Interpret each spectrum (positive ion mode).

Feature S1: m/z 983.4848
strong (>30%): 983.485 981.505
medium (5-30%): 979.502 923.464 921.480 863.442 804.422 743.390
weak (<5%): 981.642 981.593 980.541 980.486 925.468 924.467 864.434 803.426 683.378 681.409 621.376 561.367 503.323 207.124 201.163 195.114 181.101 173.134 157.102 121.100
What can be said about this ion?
The ion is C47H76NaO20+. This scan alone may not settle the call. Estimated probability 0.91. Retention time: 6.6 min.
Peak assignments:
  157.102 C12H13+
  181.101 C14H13+
  201.163 C15H21+
  207.124 C9H19O5+
  503.323 C26H47O9+
  621.376 C36H54NaO7+
  743.390 C30H63O20+
  804.422 C41H65NaO14+•
  921.480 C46H74NaO17+ (loss of CH2O3)
  983.485 C47H76NaO20+ (precursor)

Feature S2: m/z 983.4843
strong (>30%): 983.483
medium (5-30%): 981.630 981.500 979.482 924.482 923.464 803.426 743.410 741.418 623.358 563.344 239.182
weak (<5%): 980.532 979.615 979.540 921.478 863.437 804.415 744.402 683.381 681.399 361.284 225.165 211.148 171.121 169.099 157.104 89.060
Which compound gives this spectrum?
Tentative composition C47H76NaO20+. This scan alone may not settle the call. Retention time: 6.6 min.

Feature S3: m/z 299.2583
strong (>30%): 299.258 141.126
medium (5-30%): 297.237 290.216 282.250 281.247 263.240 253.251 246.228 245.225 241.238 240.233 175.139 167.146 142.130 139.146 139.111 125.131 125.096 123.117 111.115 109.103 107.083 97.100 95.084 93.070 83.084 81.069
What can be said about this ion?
The ion is C18H35O3+. This scan alone may not settle the call. Retention time: 6.6 min.

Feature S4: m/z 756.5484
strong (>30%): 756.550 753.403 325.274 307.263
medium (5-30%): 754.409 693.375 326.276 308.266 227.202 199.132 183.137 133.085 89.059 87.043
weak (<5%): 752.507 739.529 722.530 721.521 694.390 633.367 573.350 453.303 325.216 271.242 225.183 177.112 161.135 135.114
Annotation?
Ion C38H78NO13+, likely [M+NH4]+ of C38H74O13; structure open. Retention time: 6.7 min.

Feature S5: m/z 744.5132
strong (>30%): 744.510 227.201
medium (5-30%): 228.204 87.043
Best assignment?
[M+NH4]+ of C36H70O14; a weak lead is CCCCCCCCCCCC(=O)OCCOCCOCCOCCOCCOCCOCCOCCOCCOCCOCCOC(C)=O or something close to it. Class: Fatty Acyls. Estimated probability 0.68. Retention time: 6.7 min.
Peak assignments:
  87.043 C4H7O2+
  227.201 C14H27O2+
  744.510 C36H74NO14+ (precursor)
Structure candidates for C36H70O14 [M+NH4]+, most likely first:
  0.68 CCCCCCCCCCCC(=O)OCCOCCOCCOCCOCCOCCOCCOCCOCCOCCOCCOC(C)=O
  0.32 other

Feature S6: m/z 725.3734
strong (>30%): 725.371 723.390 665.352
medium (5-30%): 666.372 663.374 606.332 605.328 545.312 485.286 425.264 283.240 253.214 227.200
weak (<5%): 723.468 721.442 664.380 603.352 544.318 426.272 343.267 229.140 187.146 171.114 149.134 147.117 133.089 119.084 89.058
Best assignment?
Tentative composition C35H58NaO14+. This scan alone may not settle the call. Estimated probability 0.79. Retention time: 6.6 min.
Peak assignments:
  119.084 C9H11+
  147.117 C11H15+
  227.200 C14H27O2+
  229.140 C10H22NaO4+
  425.264 C25H38NaO4+
  485.286 C27H42NaO6+
  545.312 C24H49O13+
  606.332 C31H51NaO10+•
  663.374 C34H56NaO11+ (loss of CH2O3)
  725.371 C35H58NaO14+ (precursor)

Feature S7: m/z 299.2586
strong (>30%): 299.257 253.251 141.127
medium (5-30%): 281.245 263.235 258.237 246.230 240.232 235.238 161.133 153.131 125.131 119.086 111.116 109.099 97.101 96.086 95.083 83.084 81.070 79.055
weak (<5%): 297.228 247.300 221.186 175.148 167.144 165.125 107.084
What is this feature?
The ion is C18H35O3+. This scan alone may not settle the call. Retention time: 6.7 min.

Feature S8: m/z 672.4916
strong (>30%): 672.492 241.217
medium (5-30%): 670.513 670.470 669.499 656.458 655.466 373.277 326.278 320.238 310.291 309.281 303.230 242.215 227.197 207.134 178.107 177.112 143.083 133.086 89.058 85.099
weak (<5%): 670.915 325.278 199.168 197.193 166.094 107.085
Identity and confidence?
Tentative composition C33H70NO12+. This spectrum alone may not be enough to confirm it. Estimated probability 0.63. Retention time: 6.6 min.
Peak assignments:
  107.085 C8H11+
  178.107 C7H16NO4+
  199.168 C12H23O2+
  241.217 C15H29O2+
  303.230 C20H31O2+
  320.238 C23H30N+
  655.466 C33H67O12+ (loss of NH3)
  656.458 C32H66NO12+ (loss of CH4)
  672.492 C33H70NO12+ (precursor)
Structure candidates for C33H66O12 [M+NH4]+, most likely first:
  0.33 CCCCCCCCCCCCCOCCOCCOCCOCCOCCOCCOCCOCCOCCOCC(=O)O
  0.67 other

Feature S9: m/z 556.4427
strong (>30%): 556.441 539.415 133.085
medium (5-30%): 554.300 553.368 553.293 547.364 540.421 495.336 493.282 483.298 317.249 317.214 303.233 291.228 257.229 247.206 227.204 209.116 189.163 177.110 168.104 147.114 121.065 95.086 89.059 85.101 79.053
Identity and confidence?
Ion C28H62NO9+, likely [M+NH4]+ of C28H58O9; structure open. Estimated probability 0.90. Retention time: 6.6 min.
Peak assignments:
  85.101 C6H13+
  89.059 C4H9O2+
  95.086 C7H11+
  121.065 C8H9O+
  189.163 C14H21+
  209.116 C12H17O3+
  247.206 C17H27O+
  303.233 C20H31O2+
  539.415 C28H59O9+ (loss of NH3)
  556.441 C28H62NO9+ (precursor)
Structure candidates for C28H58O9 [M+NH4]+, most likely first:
  0.50 Octaethylene glycol monododecyl ether, CCCCCCCCCCCCOCCOCCOCCOCCOCCOCCOCCOCCO
  0.06 CCCCCCCCCCOCCOCCOCCOCCOCCOCCOCCOCCOCC
  0.44 other

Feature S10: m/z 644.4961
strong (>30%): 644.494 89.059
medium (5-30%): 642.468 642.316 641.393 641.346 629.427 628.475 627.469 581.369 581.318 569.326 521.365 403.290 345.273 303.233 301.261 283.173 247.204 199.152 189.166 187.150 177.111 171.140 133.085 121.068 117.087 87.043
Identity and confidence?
Tentative composition C32H70NO11+. Retention time: 6.6 min.

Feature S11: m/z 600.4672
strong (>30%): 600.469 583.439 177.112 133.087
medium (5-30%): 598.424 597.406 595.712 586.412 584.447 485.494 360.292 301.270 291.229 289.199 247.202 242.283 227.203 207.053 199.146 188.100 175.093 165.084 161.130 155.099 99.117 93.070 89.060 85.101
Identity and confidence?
[M+NH4]+ of C30H62O10; a weak lead is Polidocanol, CCCCCCCCCCCCOCCOCCOCCOCCOCCOCCOCCOCCOCCO or something close to it. Retention time: 6.6 min.

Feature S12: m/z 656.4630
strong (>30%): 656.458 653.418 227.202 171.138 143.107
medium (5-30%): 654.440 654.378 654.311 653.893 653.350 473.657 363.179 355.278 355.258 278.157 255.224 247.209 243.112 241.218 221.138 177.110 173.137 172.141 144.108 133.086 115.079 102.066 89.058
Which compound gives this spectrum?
Fragments with one fitting formula: 171.138 C10H19O2+, 143.107 C8H15O2+. Formula: undetermined. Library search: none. Retention time: 6.6 min.

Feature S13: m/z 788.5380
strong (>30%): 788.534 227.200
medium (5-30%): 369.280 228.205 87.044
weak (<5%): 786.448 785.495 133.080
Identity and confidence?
[M+NH4]+ of C38H74O15; a weak lead is CCCCCCCCCCCC(=O)OCCOCCOCCOCCOCCOCCOCCOCCOCCOCCOCCOCCOC(C)=O or something close to it. Class: Fatty Acyls. Estimated probability 0.67. Retention time: 6.7 min.
Peak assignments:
  87.044 C4H7O2+
  227.200 C14H27O2+
  369.280 C25H37O2+
  788.534 C38H78NO15+ (precursor)
Structure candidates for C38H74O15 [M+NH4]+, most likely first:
  0.67 CCCCCCCCCCCC(=O)OCCOCCOCCOCCOCCOCCOCCOCCOCCOCCOCCOCCOC(C)=O
  0.04 CCCCCCCCCCCC(=O)OCCOCCOCCOCCOCCOCCOCCOCCOCCOCCOCCOCCC(=O)OC
  0.29 other

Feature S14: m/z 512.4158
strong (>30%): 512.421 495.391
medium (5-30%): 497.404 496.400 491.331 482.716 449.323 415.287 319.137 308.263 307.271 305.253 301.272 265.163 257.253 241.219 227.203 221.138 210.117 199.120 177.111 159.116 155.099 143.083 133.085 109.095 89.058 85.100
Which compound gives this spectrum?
Losses from the precursor: NH3 to 495.391. Fragments with one fitting formula: 159.116 C12H15+, 85.100 C6H13+. Formula: undetermined. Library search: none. Retention time: 6.6 min.

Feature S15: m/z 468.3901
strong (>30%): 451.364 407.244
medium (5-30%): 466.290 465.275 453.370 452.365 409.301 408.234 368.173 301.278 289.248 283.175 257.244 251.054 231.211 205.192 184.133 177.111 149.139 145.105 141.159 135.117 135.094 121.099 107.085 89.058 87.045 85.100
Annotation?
Tentative composition C24H54NO7+. This scan alone may not settle the call. Retention time: 6.6 min.

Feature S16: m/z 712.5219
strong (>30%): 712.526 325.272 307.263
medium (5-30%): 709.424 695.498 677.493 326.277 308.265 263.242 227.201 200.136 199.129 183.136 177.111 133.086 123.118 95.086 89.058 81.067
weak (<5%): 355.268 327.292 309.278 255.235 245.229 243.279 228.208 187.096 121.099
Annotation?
Fragments with one fitting formula: 95.086 C7H11+. Formula: undetermined. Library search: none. Retention time: 6.7 min.

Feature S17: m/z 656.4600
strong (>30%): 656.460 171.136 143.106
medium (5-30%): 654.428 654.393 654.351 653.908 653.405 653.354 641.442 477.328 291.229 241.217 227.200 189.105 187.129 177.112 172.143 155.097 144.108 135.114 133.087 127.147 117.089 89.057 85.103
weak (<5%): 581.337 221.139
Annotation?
The ion is C32H66NO12+. This scan alone may not settle the call. Retention time: 6.6 min.

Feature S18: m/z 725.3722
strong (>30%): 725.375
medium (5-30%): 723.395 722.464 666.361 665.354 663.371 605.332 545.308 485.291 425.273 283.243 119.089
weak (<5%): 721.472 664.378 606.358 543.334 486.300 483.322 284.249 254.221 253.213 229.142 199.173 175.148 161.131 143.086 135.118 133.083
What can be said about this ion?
Tentative composition C35H58NaO14+. This scan alone may not settle the call. Estimated probability 0.79. Retention time: 6.6 min.
Peak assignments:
  161.131 C12H17+
  175.148 C13H19+
  229.142 C12H21O4+
  253.213 C14H30NaO2+
  283.243 C21H31+
  425.273 C20H41O9+
  485.291 C22H45O11+
  543.334 C25H51O12+
  545.308 C29H46NaO8+
  663.371 C34H56NaO11+ (loss of CH2O3)
  664.378 C34H57NaO11+•
  725.375 C35H58NaO14+ (precursor)

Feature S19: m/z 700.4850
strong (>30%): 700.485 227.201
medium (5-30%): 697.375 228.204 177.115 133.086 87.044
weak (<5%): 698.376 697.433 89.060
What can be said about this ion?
[M+NH4]+ of C34H66O13; probably CCCCCCCCCCCC(=O)OCCOCCOCCOCCOCCOCCOCCOCCOCCOCCOC(C)=O or a near isomer. Estimated probability 0.76. Retention time: 6.7 min.
Peak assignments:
  87.044 C4H7O2+
  89.060 C4H9O2+
  227.201 C14H27O2+
  700.485 C34H70NO13+ (precursor)
Structure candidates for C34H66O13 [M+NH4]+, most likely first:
  0.76 CCCCCCCCCCCC(=O)OCCOCCOCCOCCOCCOCCOCCOCCOCCOCCOC(C)=O
  0.24 other

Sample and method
Organism: Homo sapiens
Mass spectrometer: maXis
Preparation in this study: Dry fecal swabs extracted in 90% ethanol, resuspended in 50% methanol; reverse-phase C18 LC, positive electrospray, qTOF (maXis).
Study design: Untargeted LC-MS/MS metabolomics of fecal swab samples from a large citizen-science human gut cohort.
Material: feces
Extract: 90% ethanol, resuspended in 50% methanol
Clinical group: healthy
Project: AmericanGut3K dataset
Repository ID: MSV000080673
